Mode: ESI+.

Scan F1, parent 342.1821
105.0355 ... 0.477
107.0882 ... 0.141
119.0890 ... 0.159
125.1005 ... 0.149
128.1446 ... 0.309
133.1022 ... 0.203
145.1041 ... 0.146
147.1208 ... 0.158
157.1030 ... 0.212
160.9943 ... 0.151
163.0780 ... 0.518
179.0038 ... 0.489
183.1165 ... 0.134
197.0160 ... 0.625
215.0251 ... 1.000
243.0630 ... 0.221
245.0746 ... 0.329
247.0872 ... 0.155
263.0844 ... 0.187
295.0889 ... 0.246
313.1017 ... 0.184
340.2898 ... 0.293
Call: By mass alone: 128.1446 C8H18N+. No confident formula. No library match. Eluted at 4.6 min.

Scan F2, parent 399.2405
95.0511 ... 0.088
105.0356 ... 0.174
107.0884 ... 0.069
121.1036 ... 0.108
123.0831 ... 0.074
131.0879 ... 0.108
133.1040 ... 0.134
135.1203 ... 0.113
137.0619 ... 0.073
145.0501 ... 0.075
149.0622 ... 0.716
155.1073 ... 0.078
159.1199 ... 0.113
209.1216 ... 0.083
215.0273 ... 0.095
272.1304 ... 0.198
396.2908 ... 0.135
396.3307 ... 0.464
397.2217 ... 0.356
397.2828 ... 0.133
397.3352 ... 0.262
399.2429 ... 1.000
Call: By mass alone: 123.0831 C8H11O+, 121.1036 C9H13+. No confident formula. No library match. Eluted at 4.5 min.

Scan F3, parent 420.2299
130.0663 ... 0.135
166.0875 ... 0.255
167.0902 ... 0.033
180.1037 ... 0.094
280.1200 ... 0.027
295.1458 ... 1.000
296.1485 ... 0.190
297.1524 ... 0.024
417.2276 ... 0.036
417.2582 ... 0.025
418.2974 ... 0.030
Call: Ion formula probably C25H30N3O3+. Eluted at 5.0 min.
Assigned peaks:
  m/z 295.1458 C18H19N2O2+
  m/z 180.1037 C10H14NO2+
  m/z 166.0875 C9H12NO2+
  m/z 130.0663 C9H8N+

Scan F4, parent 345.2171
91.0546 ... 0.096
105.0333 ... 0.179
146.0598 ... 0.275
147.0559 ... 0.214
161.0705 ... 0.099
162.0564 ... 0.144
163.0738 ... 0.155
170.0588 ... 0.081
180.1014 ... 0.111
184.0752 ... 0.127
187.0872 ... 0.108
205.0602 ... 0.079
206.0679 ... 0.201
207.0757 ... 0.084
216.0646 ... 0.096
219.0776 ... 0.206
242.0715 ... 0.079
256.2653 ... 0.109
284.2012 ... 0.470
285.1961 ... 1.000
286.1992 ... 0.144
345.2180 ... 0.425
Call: C20H29N2O3+; most likely C20H28N2O3 as [M+H]+. No structure assigned. Eluted at 5.3 min.
Assigned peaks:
  m/z 345.2180 C20H29N2O3+ (precursor)
  m/z 285.1961 C18H25N2O+
  m/z 284.2012 C19H26NO+
  m/z 219.0776 C11H11N2O3+
  m/z 216.0646 C12H10NO3+
  m/z 207.0757 C10H11N2O3+
  m/z 205.0602 C10H9N2O3+
  m/z 187.0872 C11H11N2O+
  m/z 184.0752 C12H10NO+
  m/z 180.1014 C10H14NO2+
  m/z 162.0564 C9H8NO2+
  m/z 161.0705 C9H9N2O+
  m/z 147.0559 C8H7N2O+
  m/z 146.0598 C9H8NO+
  m/z 105.0333 C7H5O+
  m/z 91.0546 C7H7+

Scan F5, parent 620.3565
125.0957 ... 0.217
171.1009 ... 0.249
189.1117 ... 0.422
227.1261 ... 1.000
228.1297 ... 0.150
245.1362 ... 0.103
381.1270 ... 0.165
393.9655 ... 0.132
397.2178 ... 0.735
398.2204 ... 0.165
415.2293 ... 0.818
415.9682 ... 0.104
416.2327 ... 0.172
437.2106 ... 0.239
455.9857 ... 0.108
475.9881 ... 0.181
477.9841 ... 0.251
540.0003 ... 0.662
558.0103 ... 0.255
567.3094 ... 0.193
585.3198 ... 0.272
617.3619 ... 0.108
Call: Neutral losses: H2O + NH3 to 585.3198. No confident formula. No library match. Eluted at 5.8 min.

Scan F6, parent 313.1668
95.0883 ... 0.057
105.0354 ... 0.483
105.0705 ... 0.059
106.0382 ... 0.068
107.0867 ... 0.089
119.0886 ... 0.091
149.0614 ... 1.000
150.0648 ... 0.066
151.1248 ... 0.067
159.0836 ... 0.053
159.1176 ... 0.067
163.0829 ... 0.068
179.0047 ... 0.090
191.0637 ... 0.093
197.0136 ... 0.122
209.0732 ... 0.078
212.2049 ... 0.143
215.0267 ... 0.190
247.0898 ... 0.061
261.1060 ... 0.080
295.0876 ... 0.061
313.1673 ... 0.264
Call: By mass alone: 151.1248 C9H15N2+, 107.0867 C8H11+. No confident formula. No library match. Eluted at 4.5 min.

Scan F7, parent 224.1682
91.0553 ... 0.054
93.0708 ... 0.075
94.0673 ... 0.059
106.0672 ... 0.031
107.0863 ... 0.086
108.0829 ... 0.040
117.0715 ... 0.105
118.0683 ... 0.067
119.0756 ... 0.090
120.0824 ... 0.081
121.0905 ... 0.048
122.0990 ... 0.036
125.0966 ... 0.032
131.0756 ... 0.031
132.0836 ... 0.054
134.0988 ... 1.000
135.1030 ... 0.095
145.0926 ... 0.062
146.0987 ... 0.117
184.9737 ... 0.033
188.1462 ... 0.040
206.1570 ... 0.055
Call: Ion formula probably C13H22NO2+. This scan alone may not settle the call. Eluted at 4.5 min.
Assigned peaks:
  m/z 206.1570 C13H20NO+
  m/z 188.1462 C13H18N+
  m/z 146.0987 C10H12N+
  m/z 134.0988 C9H12N+
  m/z 120.0824 C8H10N+
  m/z 117.0715 C9H9+
  m/z 107.0863 C8H11+
  m/z 94.0673 C6H8N+
  m/z 93.0708 C7H9+
  m/z 91.0553 C7H7+

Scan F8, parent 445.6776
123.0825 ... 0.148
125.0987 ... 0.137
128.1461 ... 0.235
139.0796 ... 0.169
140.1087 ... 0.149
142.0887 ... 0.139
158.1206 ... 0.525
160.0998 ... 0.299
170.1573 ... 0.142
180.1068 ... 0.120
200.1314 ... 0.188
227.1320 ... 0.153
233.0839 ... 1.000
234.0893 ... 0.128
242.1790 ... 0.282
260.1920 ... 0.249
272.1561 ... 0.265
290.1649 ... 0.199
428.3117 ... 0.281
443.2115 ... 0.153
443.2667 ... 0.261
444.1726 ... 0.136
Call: By mass alone: 142.0887 C7H12NO2+, 128.1461 C8H18N+, 125.0987 C8H13O+. No confident formula. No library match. Eluted at 4.3 min.

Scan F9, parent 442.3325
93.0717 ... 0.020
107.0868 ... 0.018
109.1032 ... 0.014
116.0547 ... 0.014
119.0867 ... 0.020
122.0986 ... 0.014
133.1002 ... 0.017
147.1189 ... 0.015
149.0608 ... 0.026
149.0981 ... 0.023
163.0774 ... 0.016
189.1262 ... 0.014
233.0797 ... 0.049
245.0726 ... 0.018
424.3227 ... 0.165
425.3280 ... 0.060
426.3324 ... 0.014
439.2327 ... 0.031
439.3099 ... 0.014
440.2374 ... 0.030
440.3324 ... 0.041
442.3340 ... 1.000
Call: Ion formula probably C28H44NO3+. Eluted at 5.0 min.
Assigned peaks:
  m/z 442.3340 C28H44NO3+ (precursor)
  m/z 424.3227 C28H42NO2+
  m/z 163.0774 C10H11O2+
  m/z 149.0981 C10H13O+
  m/z 149.0608 C9H9O2+
  m/z 147.1189 C11H15+
  m/z 133.1002 C10H13+
  m/z 122.0986 C8H12N+
  m/z 119.0867 C9H11+
  m/z 109.1032 C8H13+
  m/z 107.0868 C8H11+
  m/z 93.0717 C7H9+

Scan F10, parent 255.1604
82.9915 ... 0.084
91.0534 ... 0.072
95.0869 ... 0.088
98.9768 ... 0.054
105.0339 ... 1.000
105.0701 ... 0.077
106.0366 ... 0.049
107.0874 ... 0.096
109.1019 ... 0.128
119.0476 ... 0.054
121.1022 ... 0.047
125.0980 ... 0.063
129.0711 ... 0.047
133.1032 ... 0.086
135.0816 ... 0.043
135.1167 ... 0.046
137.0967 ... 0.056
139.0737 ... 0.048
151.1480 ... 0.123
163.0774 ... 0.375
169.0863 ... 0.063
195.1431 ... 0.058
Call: Neutral losses: C6H10O4 to 109.1019. Tentative formulas, best first: C14H23O4+ (score 0.54, explains 68%). Top candidate: [M+H]+ of C14H22O4. Under C14H23O4+: fragments: 169.0863 C9H13O3+, 151.1480 C11H19+, 137.0967 C9H13O+, 135.1167 C10H15+, 135.0816 C9H11O+, 133.1032 C10H13+, 129.0711 C10H9+, 125.0980 C8H13O+, 121.1022 C9H13+, 109.1019 C8H13+, 107.0874 C8H11+, 105.0701 C8H9+, 105.0339 C7H5O+, 95.0869 C7H11+, 91.0534 C7H7+. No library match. Eluted at 5.0 min.

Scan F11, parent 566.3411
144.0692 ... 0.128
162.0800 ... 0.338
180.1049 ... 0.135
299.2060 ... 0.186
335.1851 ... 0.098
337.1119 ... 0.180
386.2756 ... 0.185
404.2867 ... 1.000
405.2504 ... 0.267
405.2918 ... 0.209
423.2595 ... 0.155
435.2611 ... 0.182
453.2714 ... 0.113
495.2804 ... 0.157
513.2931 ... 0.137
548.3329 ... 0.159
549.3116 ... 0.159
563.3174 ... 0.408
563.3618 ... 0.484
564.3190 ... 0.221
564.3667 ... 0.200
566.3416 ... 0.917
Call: Neutral losses: NH3 to 549.3116, H2O to 548.3329, C6H10O5 to 404.2867, C6H12O6 to 386.2756. No confident formula. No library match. Eluted at 4.3 min.

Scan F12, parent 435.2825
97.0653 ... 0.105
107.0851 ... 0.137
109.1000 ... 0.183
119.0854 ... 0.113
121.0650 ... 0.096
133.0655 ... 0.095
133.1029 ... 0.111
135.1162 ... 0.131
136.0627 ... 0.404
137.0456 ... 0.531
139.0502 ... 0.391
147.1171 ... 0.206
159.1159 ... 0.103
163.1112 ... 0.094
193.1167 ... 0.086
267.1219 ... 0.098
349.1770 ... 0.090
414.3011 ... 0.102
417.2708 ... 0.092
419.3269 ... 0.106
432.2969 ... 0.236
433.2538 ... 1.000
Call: Ion formula probably C24H39N2O5+. This scan alone may not settle the call. Eluted at 5.5 min.
Assigned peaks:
  m/z 349.1770 C18H25N2O5+
  m/z 267.1219 C14H19O5+
  m/z 163.1112 C11H15O+
  m/z 147.1171 C11H15+
  m/z 139.0502 C6H7N2O2+
  m/z 137.0456 C4H9O5+
  m/z 136.0627 C4H10NO4+
  m/z 135.1162 C10H15+
  m/z 133.1029 C10H13+
  m/z 133.0655 C9H9O+
  m/z 121.0650 C8H9O+
  m/z 119.0854 C9H11+
  m/z 109.1000 C8H13+
  m/z 107.0851 C8H11+
  m/z 97.0653 C6H9O+

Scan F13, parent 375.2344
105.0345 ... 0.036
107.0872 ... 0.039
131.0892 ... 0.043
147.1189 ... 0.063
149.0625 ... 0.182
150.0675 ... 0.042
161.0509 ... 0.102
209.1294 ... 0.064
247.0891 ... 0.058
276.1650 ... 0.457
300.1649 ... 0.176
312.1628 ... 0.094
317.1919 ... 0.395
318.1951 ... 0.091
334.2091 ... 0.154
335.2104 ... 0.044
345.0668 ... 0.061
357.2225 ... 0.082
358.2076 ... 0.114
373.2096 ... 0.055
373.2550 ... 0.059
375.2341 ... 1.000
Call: Neutral losses: NH3 to 358.2076, H2O to 357.2225. By mass alone: 107.0872 C8H11+. Tentative formulas, best first: C18H35N2O4S+ (score 0.37, explains 81%). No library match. Eluted at 4.2 min.

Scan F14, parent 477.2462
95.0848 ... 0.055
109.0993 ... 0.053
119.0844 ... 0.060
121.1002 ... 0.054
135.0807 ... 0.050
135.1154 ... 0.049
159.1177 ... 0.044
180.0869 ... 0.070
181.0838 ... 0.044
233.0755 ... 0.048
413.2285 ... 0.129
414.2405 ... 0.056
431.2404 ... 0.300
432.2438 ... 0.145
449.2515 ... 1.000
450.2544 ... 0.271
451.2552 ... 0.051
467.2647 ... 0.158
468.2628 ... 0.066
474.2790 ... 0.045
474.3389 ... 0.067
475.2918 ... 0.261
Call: Neutral losses: CO to 449.2515, CH2O2 to 431.2404, CH2O2 + H2O to 413.2285. Tentative formulas, best first: C21H37N2O10+ (score 0.17, explains 56%); C25H37N2O5S+ (score 0.09, explains 61%). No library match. Eluted at 5.9 min.

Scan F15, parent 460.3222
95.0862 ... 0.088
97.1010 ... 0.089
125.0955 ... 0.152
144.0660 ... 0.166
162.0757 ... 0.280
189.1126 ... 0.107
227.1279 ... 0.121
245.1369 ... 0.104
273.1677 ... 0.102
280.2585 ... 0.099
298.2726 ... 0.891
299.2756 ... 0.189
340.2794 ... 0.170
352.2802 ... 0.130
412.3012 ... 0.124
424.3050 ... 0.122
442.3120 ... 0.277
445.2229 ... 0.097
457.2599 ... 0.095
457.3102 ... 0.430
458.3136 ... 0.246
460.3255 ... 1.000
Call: Neutral losses: H2O to 442.3120, 2 H2O to 424.3050, C6H10O5 to 298.2726, C6H12O6 to 280.2585. By mass alone: 97.1010 C7H13+. No confident formula. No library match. Eluted at 5.7 min.

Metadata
Organism or sample type: Homo sapiens
Mass spectrometer: impact
Method: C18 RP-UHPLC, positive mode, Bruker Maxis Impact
Material: Urine
Title: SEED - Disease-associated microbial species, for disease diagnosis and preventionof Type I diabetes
